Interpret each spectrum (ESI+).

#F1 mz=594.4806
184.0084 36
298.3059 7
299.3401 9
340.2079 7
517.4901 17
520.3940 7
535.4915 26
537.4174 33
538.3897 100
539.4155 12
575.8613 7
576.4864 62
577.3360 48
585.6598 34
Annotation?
Composition C32H69NO6P+; not identified further. A better scan would help confirm this. It comes off at 36.5 min.

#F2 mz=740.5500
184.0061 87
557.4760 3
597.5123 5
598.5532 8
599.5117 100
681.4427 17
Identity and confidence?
Best ion formula, uncertain: C42H79NO7P+. (p = 0.58). It comes off at 36.6 min.
Fragment ions: m/z 598.5532 C40H72NO2+; m/z 599.5117 C36H72O4P+

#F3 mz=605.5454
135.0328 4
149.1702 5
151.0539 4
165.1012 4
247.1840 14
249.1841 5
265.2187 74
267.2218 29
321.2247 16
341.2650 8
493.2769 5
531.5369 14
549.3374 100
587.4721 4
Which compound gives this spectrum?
Composition C39H73O4+; not identified further. A better scan would help confirm this. It comes off at 36.6 min.

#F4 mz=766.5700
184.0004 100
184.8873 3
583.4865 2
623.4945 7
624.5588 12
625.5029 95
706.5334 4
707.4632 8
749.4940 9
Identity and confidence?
Best ion formula, uncertain: C44H81NO7P+. A better scan would help confirm this. (p = 0.82). It comes off at 37.1 min.
Fragment ions: m/z 623.4945 C34H72O7P+

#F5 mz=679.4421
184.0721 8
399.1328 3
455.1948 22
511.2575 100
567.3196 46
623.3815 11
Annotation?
Ion C42H64O5P+, likely [M+H]+ of C42H63O5P; structure open. Likely class: Organic phosphoric acids and derivatives. (p = 0.81). It comes off at 37.2 min.
Fragment ions: m/z 455.1948 C26H32O5P+; m/z 511.2575 C30H40O5P+; m/z 567.3196 C34H48O5P+; m/z 623.3815 C38H56O5P+ loss of C4H8

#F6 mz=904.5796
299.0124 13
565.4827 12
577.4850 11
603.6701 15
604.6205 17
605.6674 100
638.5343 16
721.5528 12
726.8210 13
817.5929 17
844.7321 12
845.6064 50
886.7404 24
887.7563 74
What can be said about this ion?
Best ion formula, uncertain: C47H87NO13P+. A better scan would help confirm this. Some main peaks are unassigned, so the spectrum may be mixed. It comes off at 37.7 min.

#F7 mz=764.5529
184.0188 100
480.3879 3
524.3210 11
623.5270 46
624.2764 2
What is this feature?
Best ion formula, uncertain: C44H79NO7P+. A better scan would help confirm this. Some main peaks are unassigned, so the spectrum may be mixed. It comes off at 37.8 min.

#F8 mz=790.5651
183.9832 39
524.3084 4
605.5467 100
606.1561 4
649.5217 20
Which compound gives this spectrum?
Tentatively the lipid PC O-36:4 (C44H82NO7P, [M+Na]+). (p = 0.59). It comes off at 38.1 min.
Fragment ions: m/z 605.5467 C39H73O4+

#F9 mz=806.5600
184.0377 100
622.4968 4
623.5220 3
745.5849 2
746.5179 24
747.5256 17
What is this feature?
Ion C46H81NO8P+, likely [M+H]+ of C46H80NO8P; structure open. A better scan would help confirm this. (p = 0.74). It comes off at 38.4 min.
Fragment ions: m/z 184.0377 C11H6NO2+; m/z 746.5179 C44H75O7P+•; m/z 747.5256 C44H76O7P+ loss of C2H5NO

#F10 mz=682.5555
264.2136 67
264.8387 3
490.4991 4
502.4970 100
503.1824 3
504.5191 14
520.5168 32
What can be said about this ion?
Tentatively the lipid HexCer 34:1;O2 (C40H77NO8, [M+H-H2O]+). (p = 0.68). It comes off at 38.7 min.
Fragment ions: m/z 264.2136 C13H30NO4+; m/z 502.4970 C34H64NO+

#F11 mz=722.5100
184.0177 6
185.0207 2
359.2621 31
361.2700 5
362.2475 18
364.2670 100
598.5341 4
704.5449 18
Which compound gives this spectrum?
Best ion formula, uncertain: C41H73NO7P+. A better scan would help confirm this. It comes off at 38.8 min.

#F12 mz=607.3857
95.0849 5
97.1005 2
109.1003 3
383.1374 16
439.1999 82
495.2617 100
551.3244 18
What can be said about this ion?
Ion C38H56O4P+, likely [M+H]+ of C38H55O4P; structure open. Likely class: Organic phosphoric acids and derivatives. (p = 0.87). It comes off at 38.8 min.
Possible structures for C38H55O4P [M+H]+ (probability): CC(C)(C)c1ccc(OP(=O)(Oc2ccc(C(C)(C)C)cc2C(C)(C)C)Oc2ccc(C(C)(C)C)cc2C(C)(C)C)cc1 (in silico) (0.16); (2-tert-butylphenyl) bis(2,4-ditert-butylphenyl) phosphate, CC(C)(C)c1ccc(OP(=O)(Oc2ccccc2C(C)(C)C)Oc2ccc(C(C)(C)C)cc2C(C)(C)C)c(C(C)(C)C)c1 (0.04); something else (0.80)
Fragment ions: m/z 95.0849 C7H11+; m/z 383.1374 C22H24O4P+; m/z 439.1999 C26H32O4P+; m/z 495.2617 C30H40O4P+; m/z 551.3244 C34H48O4P+ loss of C4H8

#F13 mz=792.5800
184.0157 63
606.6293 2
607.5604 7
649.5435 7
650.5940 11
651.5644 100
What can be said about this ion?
Best ion formula, uncertain: C46H83NO7P+. A better scan would help confirm this. It comes off at 39.2 min.

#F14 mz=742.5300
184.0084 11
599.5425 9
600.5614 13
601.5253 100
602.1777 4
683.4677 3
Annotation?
Best ion formula, uncertain: C39H78NNaO8P+. A better scan would help confirm this. (p = 0.72). It comes off at 39.7 min.
Fragment ions: m/z 600.5614 C38H75NNaO2+; m/z 601.5253 C36H74O4P+

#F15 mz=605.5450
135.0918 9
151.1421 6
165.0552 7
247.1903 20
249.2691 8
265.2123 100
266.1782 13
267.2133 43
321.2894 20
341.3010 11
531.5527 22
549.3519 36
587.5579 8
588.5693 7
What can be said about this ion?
Best ion formula, uncertain: C39H73O4+. It comes off at 39.7 min.

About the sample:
Organism or sample type: Homo sapiens
Mass spectrometer: LTQ Orbitrap Velos
Study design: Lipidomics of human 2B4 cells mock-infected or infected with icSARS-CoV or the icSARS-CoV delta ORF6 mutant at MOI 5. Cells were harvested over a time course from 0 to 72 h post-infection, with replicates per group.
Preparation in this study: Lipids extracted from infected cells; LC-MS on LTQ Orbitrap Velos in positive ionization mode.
Sample metadata: material: cells; time: 12 h post-infection; dose: MOI 5; strain: 2B4; method: lipidomics, positive ionization, LTQ Orbitrap Velos; treatment: icSARS-CoV delta ORF6 mutant infection
Data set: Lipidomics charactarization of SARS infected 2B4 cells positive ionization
